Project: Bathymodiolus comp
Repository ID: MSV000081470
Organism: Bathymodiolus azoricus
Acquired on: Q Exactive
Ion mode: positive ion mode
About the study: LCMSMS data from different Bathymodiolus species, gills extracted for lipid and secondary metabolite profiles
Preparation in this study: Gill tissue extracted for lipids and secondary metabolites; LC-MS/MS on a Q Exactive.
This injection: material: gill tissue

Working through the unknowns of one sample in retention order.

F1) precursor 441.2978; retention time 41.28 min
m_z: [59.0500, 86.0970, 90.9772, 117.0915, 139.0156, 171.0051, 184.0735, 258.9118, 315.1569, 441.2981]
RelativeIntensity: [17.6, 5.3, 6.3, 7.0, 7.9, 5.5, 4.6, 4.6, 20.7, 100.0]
Small ions: 117.0915 C6H13O2+, 86.0970 C5H12N+.

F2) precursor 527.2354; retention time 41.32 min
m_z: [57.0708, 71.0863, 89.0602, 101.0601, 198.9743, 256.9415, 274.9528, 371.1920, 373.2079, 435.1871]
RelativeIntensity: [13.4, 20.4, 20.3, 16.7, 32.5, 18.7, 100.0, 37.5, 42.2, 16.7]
Small ions: 101.0601 C5H9O2+, 89.0602 C4H9O2+, 71.0863 C5H11+. Commonly read as 89.0602 (polyethylene glycol unit), though other structures fit.

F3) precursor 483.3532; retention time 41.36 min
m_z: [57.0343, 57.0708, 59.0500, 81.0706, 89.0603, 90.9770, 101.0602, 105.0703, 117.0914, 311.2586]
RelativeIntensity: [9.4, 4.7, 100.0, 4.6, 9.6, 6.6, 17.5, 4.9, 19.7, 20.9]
[M+H]+ of C24H50O9; probably PPG (8), CC(O)COC(C)COC(C)COC(C)COC(C)COC(C)COC(C)COC(C)CO or a near isomer. Likely class: Organooxygen compounds. Confidence 0.81.
Chance of each structure for C24H50O9 [M+H]+: PPG (8), CC(O)COC(C)COC(C)COC(C)COC(C)COC(C)COC(C)COC(C)CO (0.23); CC(O)COC(C)COC(C)COC(C)COCC(C)OCC(C)OCC(C)OCC(C)O (0.13); not listed (0.64)
Fragment ions: 117.0914 C6H13O2+; 105.0703 C8H9+; 101.0602 C5H9O2+; 89.0603 C4H9O2+; 81.0706 C6H9+; 59.0500 C3H7O+; 57.0708 C4H9+; 57.0343 C3H5O+

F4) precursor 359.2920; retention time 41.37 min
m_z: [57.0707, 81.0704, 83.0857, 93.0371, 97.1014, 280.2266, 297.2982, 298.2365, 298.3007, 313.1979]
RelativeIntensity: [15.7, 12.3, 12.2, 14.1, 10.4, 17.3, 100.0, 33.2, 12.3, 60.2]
Ion formula C22H40NaO2+; adduct and structure open. Another ion of the same compound would help confirm this.

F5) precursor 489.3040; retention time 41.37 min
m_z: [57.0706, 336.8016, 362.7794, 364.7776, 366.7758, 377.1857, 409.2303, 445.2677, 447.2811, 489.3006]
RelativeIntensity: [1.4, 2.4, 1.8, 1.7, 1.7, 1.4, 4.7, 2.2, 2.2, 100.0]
Small ions: 57.0706 C4H9+.

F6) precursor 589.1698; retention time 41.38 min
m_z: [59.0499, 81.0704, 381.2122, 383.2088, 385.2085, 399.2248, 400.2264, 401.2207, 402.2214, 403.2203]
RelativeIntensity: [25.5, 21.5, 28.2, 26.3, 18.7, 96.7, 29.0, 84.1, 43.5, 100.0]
Small ions: 81.0704 C6H9+.

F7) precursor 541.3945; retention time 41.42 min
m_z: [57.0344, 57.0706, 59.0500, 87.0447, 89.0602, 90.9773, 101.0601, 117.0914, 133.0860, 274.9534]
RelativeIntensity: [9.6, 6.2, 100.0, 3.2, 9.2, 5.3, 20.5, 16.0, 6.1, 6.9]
[M+H]+ of C27H56O10; best candidate, uncertain: PPG (9), CC(O)COC(C)COC(C)COC(C)COC(C)COC(C)COC(C)COC(C)COC(C)CO. Likely class: Organooxygen compounds. Confidence 0.62.
Chance of each structure for C27H56O10 [M+H]+: PPG (9), CC(O)COC(C)COC(C)COC(C)COC(C)COC(C)COC(C)COC(C)COC(C)CO (0.62); not listed (0.38)
Fragment ions: 133.0860 C6H13O3+; 117.0914 C6H13O2+; 101.0601 C5H9O2+; 89.0602 C4H9O2+; 59.0500 C3H7O+; 57.0706 C4H9+; 57.0344 C3H5O+

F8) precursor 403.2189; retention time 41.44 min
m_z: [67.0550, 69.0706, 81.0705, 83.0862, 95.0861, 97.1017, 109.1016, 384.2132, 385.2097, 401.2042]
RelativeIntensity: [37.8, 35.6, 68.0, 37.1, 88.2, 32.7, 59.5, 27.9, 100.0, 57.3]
Tentative formulas, best first: C17H31N4O7+ (78% of fragment height). The first would be C17H30N4O7 as [M+H]+. Assuming C17H31N4O7+: assigned ions: 385.2097 C17H29N4O6+, 109.1016 C8H13+, 97.1017 C7H13+, 95.0861 C7H11+, 83.0862 C6H11+, 81.0705 C6H9+, 69.0706 C5H9+, 67.0550 C5H7+. Neutral losses: H2O to 385.2097.

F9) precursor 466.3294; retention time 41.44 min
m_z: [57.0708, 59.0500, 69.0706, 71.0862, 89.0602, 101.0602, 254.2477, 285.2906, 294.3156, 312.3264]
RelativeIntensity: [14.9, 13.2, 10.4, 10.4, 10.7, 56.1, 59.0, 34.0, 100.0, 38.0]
Ion C23H49NO6P+, likely [M+H]+ of C23H48NO6P; structure open. Likely class: Glycerophospholipids. Confidence 0.92.
Fragment ions: 312.3264 C20H42NO+ loss of C3H7O5P; 294.3156 C20H40N+ loss of C3H9O6P; 254.2477 C16H32NO+; 101.0602 C5H9O2+; 71.0862 C5H11+; 69.0706 C5H9+; 59.0500 C3H7O+; 57.0708 C4H9+

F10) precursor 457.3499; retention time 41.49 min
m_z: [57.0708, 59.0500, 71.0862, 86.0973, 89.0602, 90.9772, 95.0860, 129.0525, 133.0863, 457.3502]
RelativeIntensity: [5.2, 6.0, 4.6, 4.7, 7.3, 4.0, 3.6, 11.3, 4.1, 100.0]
Small ions: 133.0863 C6H13O3+, 95.0860 C7H11+, 89.0602 C4H9O2+, 71.0862 C5H11+. Commonly read as 133.0863 (polyethylene glycol unit), 89.0602 (polyethylene glycol unit), though other structures fit.

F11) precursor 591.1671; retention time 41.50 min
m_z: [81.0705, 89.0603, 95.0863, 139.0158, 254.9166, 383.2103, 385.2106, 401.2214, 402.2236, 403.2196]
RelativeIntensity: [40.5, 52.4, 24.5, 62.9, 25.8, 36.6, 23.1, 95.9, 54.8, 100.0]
Small ions: 95.0863 C7H11+, 89.0603 C4H9O2+, 81.0705 C6H9+. Commonly read as 89.0603 (polyethylene glycol unit), though other structures fit.

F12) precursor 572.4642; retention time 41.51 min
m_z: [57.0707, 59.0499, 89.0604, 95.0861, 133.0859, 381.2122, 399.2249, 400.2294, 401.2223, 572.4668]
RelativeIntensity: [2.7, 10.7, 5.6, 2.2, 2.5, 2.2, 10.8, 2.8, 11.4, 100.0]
Small ions: 133.0859 C6H13O3+, 95.0861 C7H11+, 89.0604 C4H9O2+. Commonly read as 133.0859 (polyethylene glycol unit), 89.0604 (polyethylene glycol unit), though other structures fit.

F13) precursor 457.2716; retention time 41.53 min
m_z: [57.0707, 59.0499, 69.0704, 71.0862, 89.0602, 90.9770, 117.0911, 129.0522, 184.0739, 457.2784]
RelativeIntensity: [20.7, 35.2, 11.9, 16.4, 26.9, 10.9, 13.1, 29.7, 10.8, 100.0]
Small ions: 117.0911 C6H13O2+, 89.0602 C4H9O2+, 71.0862 C5H11+, 69.0704 C5H9+. Commonly read as 89.0602 (polyethylene glycol unit), though other structures fit.

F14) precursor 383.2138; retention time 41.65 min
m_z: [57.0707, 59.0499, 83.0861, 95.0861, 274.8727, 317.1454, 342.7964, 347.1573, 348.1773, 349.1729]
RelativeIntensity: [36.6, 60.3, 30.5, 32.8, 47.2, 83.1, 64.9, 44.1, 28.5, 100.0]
Neutral losses: H2O + NH3 to 348.1773. Small ions: 95.0861 C7H11+, 83.0861 C6H11+.

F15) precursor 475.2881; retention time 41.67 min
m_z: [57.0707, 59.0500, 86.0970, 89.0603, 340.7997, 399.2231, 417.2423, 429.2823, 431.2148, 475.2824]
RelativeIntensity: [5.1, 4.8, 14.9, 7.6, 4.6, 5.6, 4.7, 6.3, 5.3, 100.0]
Small ions: 89.0603 C4H9O2+, 86.0970 C5H12N+. Commonly read as 89.0603 (polyethylene glycol unit), though other structures fit.

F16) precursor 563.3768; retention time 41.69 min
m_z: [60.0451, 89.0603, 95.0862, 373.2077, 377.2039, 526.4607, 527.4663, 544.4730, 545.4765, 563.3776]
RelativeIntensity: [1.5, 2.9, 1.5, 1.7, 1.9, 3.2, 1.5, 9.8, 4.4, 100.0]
Ion formula C27H56NaO10+; adduct and structure open. Another ion of the same compound would help confirm this.

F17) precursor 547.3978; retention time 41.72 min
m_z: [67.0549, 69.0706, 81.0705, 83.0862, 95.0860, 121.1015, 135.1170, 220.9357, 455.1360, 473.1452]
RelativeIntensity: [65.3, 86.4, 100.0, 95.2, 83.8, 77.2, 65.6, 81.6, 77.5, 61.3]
Small ions: 135.1170 C10H15+, 121.1015 C9H13+, 95.0860 C7H11+, 83.0862 C6H11+, 81.0705 C6H9+, 69.0706 C5H9+, 67.0549 C5H7+.

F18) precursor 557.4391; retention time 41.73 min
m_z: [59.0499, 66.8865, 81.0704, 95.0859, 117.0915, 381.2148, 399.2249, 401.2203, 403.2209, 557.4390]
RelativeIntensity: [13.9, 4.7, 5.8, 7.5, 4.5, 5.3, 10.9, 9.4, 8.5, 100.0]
Small ions: 117.0915 C6H13O2+, 95.0859 C7H11+, 81.0704 C6H9+.

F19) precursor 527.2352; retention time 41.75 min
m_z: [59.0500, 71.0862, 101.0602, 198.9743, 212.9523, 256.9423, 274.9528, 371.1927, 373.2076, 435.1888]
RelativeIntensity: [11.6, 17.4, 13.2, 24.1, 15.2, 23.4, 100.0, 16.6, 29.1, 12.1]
Small ions: 101.0602 C5H9O2+, 71.0862 C5H11+.

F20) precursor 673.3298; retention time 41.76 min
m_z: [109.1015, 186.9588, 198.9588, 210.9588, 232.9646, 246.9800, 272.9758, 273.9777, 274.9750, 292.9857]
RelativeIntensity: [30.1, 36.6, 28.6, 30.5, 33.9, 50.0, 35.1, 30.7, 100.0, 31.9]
Small ions: 109.1015 C8H13+.

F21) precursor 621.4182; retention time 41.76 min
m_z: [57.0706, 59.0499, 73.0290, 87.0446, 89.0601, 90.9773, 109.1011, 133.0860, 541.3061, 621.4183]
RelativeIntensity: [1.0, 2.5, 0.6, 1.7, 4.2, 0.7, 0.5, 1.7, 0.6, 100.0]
Tentatively CC(O)COC(C)COC(C)COC(C)COC(C)COCC(C)OCC(C)OCC(C)OCC(C)OCC(C)O or a related isomer (C30H62O11, [M+Na]+). Likely class: Organooxygen compounds. Another ion of the same compound would help confirm this. Confidence 0.52.
Fragment ions: 621.4183 precursor; 133.0860 C6H13O3+; 109.1011 C8H13+; 89.0601 C4H9O2+; 87.0446 C4H7O2+; 73.0290 C3H5O2+; 59.0499 C3H7O+; 57.0706 C4H9+

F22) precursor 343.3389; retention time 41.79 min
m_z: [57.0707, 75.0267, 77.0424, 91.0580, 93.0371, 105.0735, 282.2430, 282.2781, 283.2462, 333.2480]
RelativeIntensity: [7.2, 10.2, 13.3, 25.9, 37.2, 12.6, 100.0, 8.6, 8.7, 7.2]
Unassigned.

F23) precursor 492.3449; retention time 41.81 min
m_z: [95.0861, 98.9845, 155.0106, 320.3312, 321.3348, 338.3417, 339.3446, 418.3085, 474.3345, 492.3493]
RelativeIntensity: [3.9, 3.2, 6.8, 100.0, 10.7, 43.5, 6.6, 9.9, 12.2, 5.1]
Probably LPE O-20:2, C25H50NO6P, as [M+H]+. Confidence 0.87.
Fragment ions: 492.3493 precursor; 474.3345 C25H49NO5P+ loss of H2O; 418.3085 C22H45NO4P+ loss of C3H6O2; 338.3417 C22H44NO+ loss of C3H7O5P; 320.3312 C22H42N+ loss of C3H9O6P; 155.0106 C3H8O5P+

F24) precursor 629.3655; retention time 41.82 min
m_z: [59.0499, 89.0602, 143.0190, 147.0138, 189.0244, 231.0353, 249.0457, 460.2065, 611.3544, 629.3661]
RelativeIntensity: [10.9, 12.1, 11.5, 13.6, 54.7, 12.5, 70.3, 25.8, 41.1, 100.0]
Small ions: 89.0602 C4H9O2+. Commonly read as 89.0602 (polyethylene glycol unit), though other structures fit.

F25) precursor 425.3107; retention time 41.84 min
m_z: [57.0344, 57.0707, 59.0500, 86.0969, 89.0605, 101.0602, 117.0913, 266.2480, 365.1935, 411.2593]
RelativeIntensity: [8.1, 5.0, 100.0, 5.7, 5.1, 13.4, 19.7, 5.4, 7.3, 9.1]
[M+H]+ of C21H44O8; probably PPG (7), CC(O)COC(C)COC(C)COC(C)COC(C)COC(C)COC(C)CO or a near isomer. Likely class: Organooxygen compounds. Confidence 0.83.
Chance of each structure for C21H44O8 [M+H]+: PPG (7), CC(O)COC(C)COC(C)COC(C)COC(C)COC(C)COC(C)CO (0.32); CC(O)COCC(C)OCC(C)OCC(C)OCC(C)OCC(C)OCC(C)O (0.06); not listed (0.62)
Fragment ions: 117.0913 C6H13O2+; 101.0602 C5H9O2+; 89.0605 C4H9O2+; 59.0500 C3H7O+; 57.0707 C4H9+; 57.0344 C3H5O+

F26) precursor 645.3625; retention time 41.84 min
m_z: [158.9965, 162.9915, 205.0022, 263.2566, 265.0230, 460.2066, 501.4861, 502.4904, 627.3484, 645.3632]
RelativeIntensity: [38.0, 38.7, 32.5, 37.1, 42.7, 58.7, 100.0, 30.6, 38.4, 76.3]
Not annotated.

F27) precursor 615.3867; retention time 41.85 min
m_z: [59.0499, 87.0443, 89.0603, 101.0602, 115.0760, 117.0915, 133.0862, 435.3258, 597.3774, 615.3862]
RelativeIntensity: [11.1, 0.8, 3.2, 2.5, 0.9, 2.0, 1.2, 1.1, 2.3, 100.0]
Ion formula probably C34H56NaO8+. Confidence 0.66.
Fragment ions: 615.3862 precursor; 597.3774 C34H54NaO7+ loss of H2O; 435.3258 C28H44NaO2+ loss of C6H12O6; 117.0915 C6H13O2+; 115.0760 C6H11O2+; 101.0602 C5H9O2+; 87.0443 C4H7O2+; 59.0499 C3H7O+

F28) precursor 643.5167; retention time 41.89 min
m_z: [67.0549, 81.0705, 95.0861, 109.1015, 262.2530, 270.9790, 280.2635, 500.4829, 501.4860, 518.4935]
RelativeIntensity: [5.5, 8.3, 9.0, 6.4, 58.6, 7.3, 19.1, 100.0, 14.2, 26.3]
Tentatively CCCCCCCCCC=CCCC=CC(O)C(COP(=O)(O)CCN)NC(=O)CCCCCCCCCCCCCCC or a related isomer (C36H71N2O5P, [M+H]+). Likely class: Sphingolipids. Confidence 0.52.
Chance of each structure for C36H71N2O5P [M+H]+: CCCCCCCCCC=CCCC=CC(O)C(COP(=O)(O)CCN)NC(=O)CCCCCCCCCCCCCCC (0.38); not listed (0.62)
Fragment ions: 518.4935 C34H64NO2+ loss of C2H8NO3P; 500.4829 C34H62NO+ loss of C2H10NO4P; 280.2635 C18H34NO+; 262.2530 C18H32N+; 109.1015 C8H13+; 95.0861 C7H11+; 81.0705 C6H9+; 67.0549 C5H7+

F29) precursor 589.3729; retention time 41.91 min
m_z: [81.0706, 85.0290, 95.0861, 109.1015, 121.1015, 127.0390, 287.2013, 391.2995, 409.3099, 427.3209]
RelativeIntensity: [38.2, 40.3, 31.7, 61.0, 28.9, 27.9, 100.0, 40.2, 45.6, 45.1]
Ion formula probably C34H53O8+. This scan alone may not settle the call. Confidence 0.64.
Fragment ions: 427.3209 C28H43O3+ loss of C6H10O5; 409.3099 C28H41O2+ loss of C6H12O6; 391.2995 C28H39O+ loss of C6H14O7; 287.2013 C19H27O2+; 127.0390 C6H7O3+; 121.1015 C9H13+; 109.1015 C8H13+; 95.0861 C7H11+; 85.0290 C4H5O2+; 81.0706 C6H9+

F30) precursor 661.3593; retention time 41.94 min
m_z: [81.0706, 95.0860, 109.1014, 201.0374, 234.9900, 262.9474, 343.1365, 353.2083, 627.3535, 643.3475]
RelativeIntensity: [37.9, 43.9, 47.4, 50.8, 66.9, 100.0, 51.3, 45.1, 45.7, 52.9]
Ion C34H54NaO11+, likely [M+Na]+ of C34H54O11; structure open. Confidence 0.80.
Fragment ions: 643.3475 C34H52NaO10+ loss of H2O; 343.1365 C14H24NaO8+; 201.0374 C6H10NaO6+; 109.1014 C8H13+; 95.0860 C7H11+; 81.0706 C6H9+
